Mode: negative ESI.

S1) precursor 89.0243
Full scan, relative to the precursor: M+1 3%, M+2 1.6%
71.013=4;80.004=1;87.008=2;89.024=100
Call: Losses from the precursor: H2O to 71.013. C3H5O3-; most likely C3H6O3 as [M-H]-. No structure assigned. Elutes at 223 s. Energy setting: 35.
Possible structures for C3H6O3 [M-H]- (probability): Lactic acid, CC(O)C(=O)O 8% | Dihydroxyacetone, O=C(CO)CO 8% | none of these 84%

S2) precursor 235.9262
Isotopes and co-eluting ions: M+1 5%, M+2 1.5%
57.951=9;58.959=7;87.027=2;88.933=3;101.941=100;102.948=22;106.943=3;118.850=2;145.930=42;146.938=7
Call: Reads as inorganic or metal-containing ion. Elutes at 223 s. Energy setting: 35.

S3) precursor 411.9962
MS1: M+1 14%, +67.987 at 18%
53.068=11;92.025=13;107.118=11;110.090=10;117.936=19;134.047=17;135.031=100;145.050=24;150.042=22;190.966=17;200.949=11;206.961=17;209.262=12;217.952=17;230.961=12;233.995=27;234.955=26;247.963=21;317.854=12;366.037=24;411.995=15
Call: No confident match or formula. Elutes at 222 s. Energy setting: 35.

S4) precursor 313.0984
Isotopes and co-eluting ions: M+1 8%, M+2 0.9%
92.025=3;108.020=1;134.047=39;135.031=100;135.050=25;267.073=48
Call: C11H14N5O6-; most likely C11H15N5O6 as [M-H]-. No structure assigned. What was isolated is the M+1 isotope of that ion. Elutes at 222 s. Energy setting: 35.

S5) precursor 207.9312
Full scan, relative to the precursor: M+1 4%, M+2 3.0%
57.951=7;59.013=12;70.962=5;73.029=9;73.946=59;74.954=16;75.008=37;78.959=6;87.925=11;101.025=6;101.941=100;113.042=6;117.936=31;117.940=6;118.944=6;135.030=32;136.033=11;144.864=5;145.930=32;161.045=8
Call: Reads as iron adduct ion (FeC3H4O7-). Elutes at 222 s. Energy setting: 35.

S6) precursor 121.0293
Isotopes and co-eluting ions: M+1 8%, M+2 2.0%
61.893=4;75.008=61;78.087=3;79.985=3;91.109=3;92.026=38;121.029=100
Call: Ion formula C7H5O2-; adduct and structure open. This scan alone may not settle the call. Elutes at 222 s. Energy setting: 35.

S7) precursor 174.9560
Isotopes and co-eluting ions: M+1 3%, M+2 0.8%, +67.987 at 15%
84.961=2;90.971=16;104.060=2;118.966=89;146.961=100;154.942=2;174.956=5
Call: Reads as calcium adduct ion (CaC3H3O6-). Elutes at 220 s. Energy setting: 35.

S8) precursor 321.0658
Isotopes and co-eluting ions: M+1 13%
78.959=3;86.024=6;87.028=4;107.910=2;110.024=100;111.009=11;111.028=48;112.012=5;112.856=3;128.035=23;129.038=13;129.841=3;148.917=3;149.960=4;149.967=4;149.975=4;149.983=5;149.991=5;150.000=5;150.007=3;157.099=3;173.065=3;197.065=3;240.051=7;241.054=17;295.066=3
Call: C11H14NO10-; most likely C11H15NO10 as [M-H]-. No structure assigned. Class: Carboxylic acids and derivatives. What was isolated is the M+1 isotope of that ion. Elutes at 222 s. Energy setting: 35.

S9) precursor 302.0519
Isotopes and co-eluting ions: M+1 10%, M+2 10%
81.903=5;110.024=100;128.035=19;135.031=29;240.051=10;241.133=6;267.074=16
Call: Best ion formula, uncertain: C11H12NO9-. This scan alone may not settle the call. Elutes at 220 s. Energy setting: 35.

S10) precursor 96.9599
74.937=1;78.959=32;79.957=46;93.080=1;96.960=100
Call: Reads as inorganic or metal-containing ion. Elutes at 221 s. Energy setting: 35.

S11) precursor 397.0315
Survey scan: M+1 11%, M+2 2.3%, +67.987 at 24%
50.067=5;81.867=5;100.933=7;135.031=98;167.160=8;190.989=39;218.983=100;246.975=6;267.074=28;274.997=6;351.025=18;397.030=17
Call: Losses from the precursor: CH2O2 to 351.025. Elutes at 222 s. Energy setting: 35.

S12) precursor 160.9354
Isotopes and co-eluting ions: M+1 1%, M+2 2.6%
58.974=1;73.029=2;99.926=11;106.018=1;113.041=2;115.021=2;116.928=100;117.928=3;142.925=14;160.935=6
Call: Reads as inorganic or metal-containing ion. Elutes at 220 s. Energy setting: 35.

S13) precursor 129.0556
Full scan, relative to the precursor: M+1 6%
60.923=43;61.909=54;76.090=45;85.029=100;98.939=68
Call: Best ion formula, uncertain: C6H9O3-. Much of the strong signal is not assigned to this ion. Elutes at 220 s. Energy setting: 35.

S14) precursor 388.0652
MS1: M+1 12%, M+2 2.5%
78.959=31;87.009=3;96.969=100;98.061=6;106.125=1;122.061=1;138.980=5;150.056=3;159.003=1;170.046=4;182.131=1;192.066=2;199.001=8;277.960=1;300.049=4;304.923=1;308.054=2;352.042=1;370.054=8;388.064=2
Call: [M-H]- of C11H20NO12P; best candidate, uncertain: 5-N-Acetyl-9-O-phospho-neuraminic acid, CC(=O)NC1C(O)CC(O)(C(=O)O)OC1C(O)C(O)COP(=O)(O)O. Elutes at 224 s. Energy setting: 35.
Possible structures for C11H20NO12P [M-H]- (probability): 5-N-Acetyl-9-O-phospho-neuraminic acid, CC(=O)NC1C(O)CC(O)(C(=O)O)OC1C(O)C(O)COP(=O)(O)O 70% | CC(=O)NC(C(O)CC(=O)C(=O)O)C(O)C(O)C(O)COP(=O)(O)O 14% | none of these 16%

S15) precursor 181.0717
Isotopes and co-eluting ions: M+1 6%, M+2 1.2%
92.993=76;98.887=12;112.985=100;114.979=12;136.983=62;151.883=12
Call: Best ion formula, uncertain: C6H13O6-. Much of the strong signal is not assigned to this ion. Elutes at 224 s. Energy setting: 35.

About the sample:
Species: Homo sapiens
MS platform: Thermo Fusion Tribrid Orbitrap
Study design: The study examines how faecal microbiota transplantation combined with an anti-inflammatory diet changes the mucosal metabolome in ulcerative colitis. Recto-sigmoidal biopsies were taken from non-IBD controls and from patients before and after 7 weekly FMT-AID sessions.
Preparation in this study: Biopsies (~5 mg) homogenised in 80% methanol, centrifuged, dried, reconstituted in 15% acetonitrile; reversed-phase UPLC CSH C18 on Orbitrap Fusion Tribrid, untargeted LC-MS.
Material: colon biopsy
Clinical group: ulcerative colitis
Treatment: before FMT-AID
This injection: factor: Pre-FMT
Project: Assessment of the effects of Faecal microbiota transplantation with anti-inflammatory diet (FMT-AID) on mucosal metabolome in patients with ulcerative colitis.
